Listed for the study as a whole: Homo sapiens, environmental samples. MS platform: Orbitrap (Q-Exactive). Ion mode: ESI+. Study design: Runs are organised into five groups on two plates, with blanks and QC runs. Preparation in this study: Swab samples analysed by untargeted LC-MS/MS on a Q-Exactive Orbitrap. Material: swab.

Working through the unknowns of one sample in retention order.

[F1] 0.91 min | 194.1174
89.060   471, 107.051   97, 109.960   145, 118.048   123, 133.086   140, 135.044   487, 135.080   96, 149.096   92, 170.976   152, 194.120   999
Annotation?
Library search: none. No formula scored well. Precursor loses CH3NO to 149.096, C3H9N to 135.044. By mass alone: 149.096 C10H13O+, 89.060 C4H9O2+.

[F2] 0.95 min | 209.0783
109.065   113 C7H9O+, 118.048   131, 121.065   106 C8H9O+, 149.060   260 C9H9O2+, 151.076   167 C9H11O2+, 167.070   621 C9H11O3+, 187.030   116, 205.040   112, 205.059   128, 209.078   999 precursor
Which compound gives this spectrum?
Likely formula C9H14O4 ([M+Na]+, ion C9H14NaO4+). This scan alone may not settle the call. Estimated probability 0.81.

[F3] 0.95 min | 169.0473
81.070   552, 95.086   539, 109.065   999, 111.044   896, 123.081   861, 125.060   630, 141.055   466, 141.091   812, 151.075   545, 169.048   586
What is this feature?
Ion formula probably C6H10NaO4+. This scan alone may not settle the call. Much of the strong signal is not assigned to this ion.

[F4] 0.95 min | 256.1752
89.060   549 C4H9O2+, 111.082   47, 133.086   411 C6H13O3+, 140.068   999, 177.115   65, 215.040   53, 239.093   43, 239.127   45, 239.148   454 C10H23O6+, 240.153   65
What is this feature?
Ion formula C10H26NO6+; adduct and structure open. This ion alone may not settle the call. Estimated probability 0.94.

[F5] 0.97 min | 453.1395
85.030   45, 123.044   493 C7H7O2+, 139.039   999 C7H7O3+, 140.044   84, 140.070   61, 147.044   122 C9H7O2+, 165.055   191 C9H9O3+, 207.065   72 C11H11O4+, 291.086   306 C15H15O6+, 292.094   45
Identity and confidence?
Tentatively Catechin 7-O-glucopyranoside, OCC1OC(Oc2cc(O)c3c(c2)OC(c2ccc(O)c(O)c2)C(O)C3)C(O)C(O)C1O or a related isomer (C21H24O11, [M+H]+). Class: Flavonoids. Estimated probability 0.50.
Chance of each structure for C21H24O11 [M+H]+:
- Catechin 7-O-glucopyranoside, OCC1OC(Oc2cc(O)c3c(c2)OC(c2ccc(O)c(O)c2)C(O)C3)C(O)C(O)C1O: 0.50
- Catechin-5-O-glucoside, OCC1OC(Oc2cc(O)cc3c2CC(O)C(c2ccc(O)c(O)c2)O3)C(O)C(O)C1O: 0.17
- Catechin 4'-O-glucopyranoside, OCC1OC(Oc2ccc(C3Oc4cc(O)cc(O)c4CC3O)cc2O)C(O)C(O)C1O: 0.07
- Catechin 3'-glucoside, OCC1OC(Oc2cc(C3Oc4cc(O)cc(O)c4CC3O)ccc2O)C(O)C(O)C1O: 0.05
- none of these: 0.21

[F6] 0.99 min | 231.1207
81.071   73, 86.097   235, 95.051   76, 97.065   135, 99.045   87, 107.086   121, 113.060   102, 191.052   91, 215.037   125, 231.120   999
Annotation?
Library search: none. No formula scored well. By mass alone: 107.086 C8H11+, 86.097 C5H12N+.

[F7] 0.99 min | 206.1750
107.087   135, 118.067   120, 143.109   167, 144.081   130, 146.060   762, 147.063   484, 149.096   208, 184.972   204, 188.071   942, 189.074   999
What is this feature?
Ion formula probably C10H24NO3+. Much of the strong signal is not assigned to this ion.

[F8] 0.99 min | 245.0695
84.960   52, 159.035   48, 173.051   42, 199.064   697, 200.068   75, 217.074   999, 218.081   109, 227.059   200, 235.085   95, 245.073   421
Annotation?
Reads as metal adduct ion. Estimated probability 0.85.

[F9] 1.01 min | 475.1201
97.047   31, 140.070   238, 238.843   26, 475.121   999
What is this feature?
Ion formula C21H24NaO11+; adduct and structure open. This ion alone may not settle the call.

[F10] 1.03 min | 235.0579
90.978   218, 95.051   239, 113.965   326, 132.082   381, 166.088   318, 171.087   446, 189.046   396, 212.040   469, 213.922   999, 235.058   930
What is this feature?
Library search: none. No formula scored well. By mass alone: 171.087 C6H11N4O2+.

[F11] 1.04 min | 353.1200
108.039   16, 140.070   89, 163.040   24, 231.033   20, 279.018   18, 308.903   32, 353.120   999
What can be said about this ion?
Ion formula probably C15H22NaO8+. This scan alone may not settle the call.

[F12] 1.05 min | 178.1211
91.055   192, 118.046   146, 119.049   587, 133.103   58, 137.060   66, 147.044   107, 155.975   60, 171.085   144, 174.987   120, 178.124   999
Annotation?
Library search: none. No formula scored well.

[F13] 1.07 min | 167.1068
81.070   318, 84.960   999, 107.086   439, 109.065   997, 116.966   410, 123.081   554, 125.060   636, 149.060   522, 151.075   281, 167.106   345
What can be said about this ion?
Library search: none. No formula scored well. Precursor loses C3H6 to 125.060, C2H4O2 to 107.086. By mass alone: 125.060 C7H9O2+, 109.065 C7H9O+, 107.086 C8H11+, 81.070 C6H9+.

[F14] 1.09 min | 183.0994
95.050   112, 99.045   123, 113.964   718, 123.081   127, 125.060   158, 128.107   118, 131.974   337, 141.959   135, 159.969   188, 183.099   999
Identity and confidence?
Ion formula probably C6H11N6O+. This scan alone may not settle the call. Much of the strong signal is not assigned to this ion.

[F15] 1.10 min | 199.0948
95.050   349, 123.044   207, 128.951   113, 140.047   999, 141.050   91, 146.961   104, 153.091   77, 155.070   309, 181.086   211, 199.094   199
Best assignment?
Ion formula probably C8H16NaO4+. This ion alone may not settle the call.
